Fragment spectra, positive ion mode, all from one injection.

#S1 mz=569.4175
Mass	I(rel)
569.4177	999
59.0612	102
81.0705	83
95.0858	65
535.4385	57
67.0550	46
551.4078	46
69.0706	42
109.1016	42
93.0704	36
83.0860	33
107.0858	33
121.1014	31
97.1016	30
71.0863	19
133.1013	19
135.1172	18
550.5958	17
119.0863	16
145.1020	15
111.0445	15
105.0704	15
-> Mass differences fit H2O to 551.4078. Small ions: 145.1020 C11H13+, 135.1172 C10H15+, 133.1013 C10H13+, 121.1014 C9H13+, 119.0863 C9H11+, 111.0445 C6H7O2+, 109.1016 C8H13+, 107.0858 C8H11+, 105.0704 C8H9+, 97.1016 C7H13+, 95.0858 C7H11+, 93.0704 C7H9+, 83.0860 C6H11+, 81.0705 C6H9+, 69.0706 C5H9+. Observed at 6.8 min.

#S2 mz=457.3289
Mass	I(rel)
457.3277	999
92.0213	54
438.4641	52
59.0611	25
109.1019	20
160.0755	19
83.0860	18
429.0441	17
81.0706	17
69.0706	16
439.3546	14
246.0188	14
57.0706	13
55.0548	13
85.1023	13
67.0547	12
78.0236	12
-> The ion is C27H46NaO4+. This ion alone may not settle the call. Observed at 6.8 min.

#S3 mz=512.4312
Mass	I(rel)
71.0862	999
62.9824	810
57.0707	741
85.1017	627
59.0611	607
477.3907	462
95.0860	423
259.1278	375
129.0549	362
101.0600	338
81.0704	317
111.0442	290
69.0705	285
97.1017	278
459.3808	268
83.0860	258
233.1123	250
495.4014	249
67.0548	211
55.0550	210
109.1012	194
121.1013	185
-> Small ions: 129.0549 C6H9O3+, 121.1013 C9H13+, 111.0442 C6H7O2+, 109.1012 C8H13+, 101.0600 C5H9O2+, 97.1017 C7H13+, 95.0860 C7H11+, 85.1017 C6H13+, 83.0860 C6H11+, 81.0704 C6H9+, 71.0862 C5H11+, 69.0705 C5H9+, 67.0548 C5H7+. Observed at 6.8 min.

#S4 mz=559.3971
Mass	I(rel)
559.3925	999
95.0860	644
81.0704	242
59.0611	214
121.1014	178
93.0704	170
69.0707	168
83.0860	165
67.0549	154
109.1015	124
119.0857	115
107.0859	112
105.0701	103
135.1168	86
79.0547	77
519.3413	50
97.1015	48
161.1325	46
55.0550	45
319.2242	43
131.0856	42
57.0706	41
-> Small ions: 161.1325 C12H17+, 135.1168 C10H15+, 131.0856 C10H11+, 121.1014 C9H13+, 119.0857 C9H11+, 109.1015 C8H13+, 107.0859 C8H11+, 105.0701 C8H9+, 97.1015 C7H13+, 95.0860 C7H11+, 93.0704 C7H9+, 83.0860 C6H11+, 81.0704 C6H9+, 79.0547 C6H7+, 67.0549 C5H7+. Observed at 6.8 min.

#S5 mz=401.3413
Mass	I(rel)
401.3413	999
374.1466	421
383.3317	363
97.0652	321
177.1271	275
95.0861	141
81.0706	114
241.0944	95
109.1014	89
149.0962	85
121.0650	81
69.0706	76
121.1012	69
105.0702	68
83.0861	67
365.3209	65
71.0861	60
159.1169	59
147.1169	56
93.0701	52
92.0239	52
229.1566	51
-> C27H45O2+; most likely C27H44O2 as [M+H]+. No structure assigned. Likely class: Steroids and steroid derivatives. Observed at 6.8 min.
Annotated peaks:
69.0706 = C5H9+
71.0861 = C5H11+
81.0706 = C6H9+
83.0861 = C6H11+
93.0701 = C7H9+
95.0861 = C7H11+
97.0652 = C6H9O+
105.0702 = C8H9+
109.1014 = C8H13+
121.0650 = C8H9O+
121.1012 = C9H13+
147.1169 = C11H15+
149.0962 = C10H13O+
159.1169 = C12H15+
177.1271 = C12H17O+
365.3209 = C27H41+ (2 H2O lost)
383.3317 = C27H43O+ (H2O lost)
401.3413 = precursor
Structure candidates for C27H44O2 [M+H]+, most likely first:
7-alpha-hydroxy-4-cholesten-3-one, CC(C)CCCC(C)C1CCC2C3C(O)CC4=CC(=O)CCC4(C)C3CCC12C (0.24)
CC(C)CCCC(C)C1CCC2C3CCC4=CC(=O)CC(O)C4(C)C3CCC12C (0.05)
cholesta-5,7-dien-3beta,4beta-diol, CC(C)CCCC(C)C1CCC2C3=CC=C4C(O)C(O)CCC4(C)C3CCC21C (0.05)
CC(C)CCCC(C)C1CCC2C3CCC4(O)C=CC(=O)CC4(C)C3CCC12C (0.04)
other (0.62)

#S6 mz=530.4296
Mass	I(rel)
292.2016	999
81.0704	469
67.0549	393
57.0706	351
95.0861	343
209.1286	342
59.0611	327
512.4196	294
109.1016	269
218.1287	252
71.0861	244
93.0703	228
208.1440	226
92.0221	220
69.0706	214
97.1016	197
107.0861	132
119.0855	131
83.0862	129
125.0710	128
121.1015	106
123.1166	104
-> Small ions: 125.0710 C6H9N2O+, 121.1015 C9H13+, 119.0855 C9H11+, 109.1016 C8H13+, 107.0861 C8H11+, 97.1016 C7H13+, 95.0861 C7H11+, 93.0703 C7H9+, 83.0862 C6H11+, 81.0704 C6H9+, 71.0861 C5H11+, 67.0549 C5H7+. Observed at 6.8 min.

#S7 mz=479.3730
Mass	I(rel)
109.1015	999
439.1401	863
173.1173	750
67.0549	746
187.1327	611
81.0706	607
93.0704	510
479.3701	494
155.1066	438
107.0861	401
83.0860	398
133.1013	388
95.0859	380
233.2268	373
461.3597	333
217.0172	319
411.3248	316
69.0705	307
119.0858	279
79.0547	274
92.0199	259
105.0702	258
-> Tentative composition C29H51O5+. Observed at 6.8 min.
Annotated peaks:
67.0549 = C5H7+
69.0705 = C5H9+
79.0547 = C6H7+
81.0706 = C6H9+
83.0860 = C6H11+
93.0704 = C7H9+
95.0859 = C7H11+
105.0702 = C8H9+
107.0861 = C8H11+
109.1015 = C8H13+
119.0858 = C9H11+
133.1013 = C10H13+
155.1066 = C9H15O2+
173.1173 = C9H17O3+
187.1327 = C10H19O3+
233.2268 = C17H29+
479.3701 = precursor

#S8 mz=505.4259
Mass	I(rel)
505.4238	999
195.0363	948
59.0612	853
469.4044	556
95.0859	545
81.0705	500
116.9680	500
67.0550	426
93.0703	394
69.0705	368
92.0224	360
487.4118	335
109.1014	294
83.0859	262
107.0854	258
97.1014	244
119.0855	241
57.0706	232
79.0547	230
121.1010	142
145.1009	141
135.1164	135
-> Tentative composition C32H57O4+. Observed at 6.8 min.
Annotated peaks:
57.0706 = C4H9+
67.0550 = C5H7+
69.0705 = C5H9+
79.0547 = C6H7+
81.0705 = C6H9+
83.0859 = C6H11+
93.0703 = C7H9+
95.0859 = C7H11+
97.1014 = C7H13+
107.0854 = C8H11+
109.1014 = C8H13+
119.0855 = C9H11+
121.1010 = C9H13+
135.1164 = C10H15+
145.1009 = C11H13+
469.4044 = C32H53O2+ (2 H2O lost)
505.4238 = precursor

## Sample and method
Sample origin: Homo sapiens
Instrument: Q-Exactive MS
Study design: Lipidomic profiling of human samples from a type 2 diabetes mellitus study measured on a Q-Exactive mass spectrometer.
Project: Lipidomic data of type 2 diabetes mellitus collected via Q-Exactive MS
Tags: metabolomics
